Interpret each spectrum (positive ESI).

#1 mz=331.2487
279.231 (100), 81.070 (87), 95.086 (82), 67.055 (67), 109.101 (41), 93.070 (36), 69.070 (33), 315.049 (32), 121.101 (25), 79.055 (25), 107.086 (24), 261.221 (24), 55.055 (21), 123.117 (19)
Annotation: Likely formula C18H34O5 ([M+H]+, ion C18H35O5+). tR 2.6 min.
Peak assignments: 55.055 C4H7+; 67.055 C5H7+; 69.070 C5H9+; 79.055 C6H7+; 81.070 C6H9+; 93.070 C7H9+; 95.086 C7H11+; 107.086 C8H11+; 109.101 C8H13+; 121.101 C9H13+; 123.117 C9H15+
Candidates for C18H34O5 [M+H]+, with the chance of each: 9-hydroxy-9-(4-hydroxy-5-pentyloxolan-2-yl)nonanoic acid, CCCCCC1OC(C(O)CCCCCCCC(=O)O)CC1O, p=6%; not listed, p=94%

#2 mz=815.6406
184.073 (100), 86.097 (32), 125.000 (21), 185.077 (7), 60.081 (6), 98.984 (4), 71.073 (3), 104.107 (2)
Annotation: A weak lead: PC 38:2, C46H88NO8P, [M+H]+. What was isolated is the M+1 isotope of that ion. tR 3.7 min.

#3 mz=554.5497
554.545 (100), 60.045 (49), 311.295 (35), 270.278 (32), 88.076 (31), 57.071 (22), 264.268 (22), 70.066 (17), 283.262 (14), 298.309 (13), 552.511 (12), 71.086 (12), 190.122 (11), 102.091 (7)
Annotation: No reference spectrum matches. No confident formula. Small ions: 88.076 C4H10NO+, 71.086 C5H11+, 70.066 C4H8N+, 60.045 C2H6NO+, 57.071 C4H9+. tR 4.1 min.

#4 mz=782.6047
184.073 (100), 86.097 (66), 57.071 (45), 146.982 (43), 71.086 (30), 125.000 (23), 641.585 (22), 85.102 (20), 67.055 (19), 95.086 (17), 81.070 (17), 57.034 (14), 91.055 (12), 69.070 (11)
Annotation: Best ion formula, uncertain: C45H85NO7P+. This ion alone may not settle the call. tR 5.0 min.
Peak assignments: 57.034 C3H5O+; 57.071 C4H9+; 67.055 C5H7+; 69.070 C5H9+; 71.086 C5H11+; 81.070 C6H9+; 85.102 C6H13+; 86.097 C5H12N+; 91.055 C7H7+; 95.086 C7H11+; 125.000 C2H6O4P+; 184.073 C5H15NO4P+; 641.585 C43H77O3+ (loss of C2H8NO4P)

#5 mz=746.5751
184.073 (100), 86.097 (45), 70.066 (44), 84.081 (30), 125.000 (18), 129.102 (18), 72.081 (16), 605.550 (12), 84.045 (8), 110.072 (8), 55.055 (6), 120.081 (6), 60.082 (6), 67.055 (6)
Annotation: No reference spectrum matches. No confident formula. Small ions: 120.081 C8H10N+, 110.072 C5H8N3+, 86.097 C5H12N+, 84.081 C5H10N+, 84.045 C4H6NO+, 72.081 C4H10N+, 70.066 C4H8N+, 67.055 C5H7+, 60.082 C3H10N+, 55.055 C4H7+. tR 6.0 min.

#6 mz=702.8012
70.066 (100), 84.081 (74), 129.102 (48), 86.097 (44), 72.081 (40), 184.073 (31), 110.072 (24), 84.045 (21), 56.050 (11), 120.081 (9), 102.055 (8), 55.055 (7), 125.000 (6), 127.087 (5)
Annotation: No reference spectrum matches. No confident formula. Small ions: 120.081 C8H10N+, 110.072 C5H8N3+, 102.055 C4H8NO2+, 86.097 C5H12N+, 84.081 C5H10N+, 84.045 C4H6NO+, 72.081 C4H10N+, 70.066 C4H8N+, 56.050 C3H6N+, 55.055 C4H7+. tR 6.1 min.

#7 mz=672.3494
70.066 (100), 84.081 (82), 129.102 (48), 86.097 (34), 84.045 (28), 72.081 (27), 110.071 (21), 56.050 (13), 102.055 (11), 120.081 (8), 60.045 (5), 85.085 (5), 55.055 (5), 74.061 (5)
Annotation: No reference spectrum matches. No confident formula. Small ions: 120.081 C8H10N+, 110.071 C5H8N3+, 102.055 C4H8NO2+, 86.097 C5H12N+, 84.081 C5H10N+, 84.045 C4H6NO+, 72.081 C4H10N+, 70.066 C4H8N+, 60.045 C2H6NO+, 56.050 C3H6N+. tR 6.2 min.

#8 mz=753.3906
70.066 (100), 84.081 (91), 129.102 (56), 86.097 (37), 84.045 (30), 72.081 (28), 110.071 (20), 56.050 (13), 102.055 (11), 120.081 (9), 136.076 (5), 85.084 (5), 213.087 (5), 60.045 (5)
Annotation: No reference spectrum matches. No confident formula. Small ions: 120.081 C8H10N+, 110.071 C5H8N3+, 102.055 C4H8NO2+, 86.097 C5H12N+, 84.081 C5H10N+, 84.045 C4H6NO+, 72.081 C4H10N+, 70.066 C4H8N+, 56.050 C3H6N+. tR 6.2 min.

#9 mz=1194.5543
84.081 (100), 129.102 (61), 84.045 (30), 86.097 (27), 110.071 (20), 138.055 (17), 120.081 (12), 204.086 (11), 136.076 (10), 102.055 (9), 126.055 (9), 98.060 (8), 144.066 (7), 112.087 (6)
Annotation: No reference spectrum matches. No confident formula. Small ions: 144.066 C6H10NO3+, 120.081 C8H10N+, 110.071 C5H8N3+, 102.055 C4H8NO2+, 98.060 C5H8NO+, 86.097 C5H12N+, 84.081 C5H10N+, 84.045 C4H6NO+. tR 6.2 min.

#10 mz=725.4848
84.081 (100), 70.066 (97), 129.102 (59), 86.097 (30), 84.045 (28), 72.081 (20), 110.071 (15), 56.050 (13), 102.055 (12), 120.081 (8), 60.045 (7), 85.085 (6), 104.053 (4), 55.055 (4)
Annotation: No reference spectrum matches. No confident formula. Small ions: 120.081 C8H10N+, 110.071 C5H8N3+, 102.055 C4H8NO2+, 86.097 C5H12N+, 84.081 C5H10N+, 84.045 C4H6NO+, 72.081 C4H10N+, 70.066 C4H8N+, 60.045 C2H6NO+, 56.050 C3H6N+. tR 6.2 min.

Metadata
Source: Mus musculus
Mass spectrometer: Q Exactive Plus
Sample metadata: time: 10 days of treatment; intestine segment position: A; material: large intestine tissue; health: acute Chagas disease (T. cruzi infected); treatment: carnitine
Data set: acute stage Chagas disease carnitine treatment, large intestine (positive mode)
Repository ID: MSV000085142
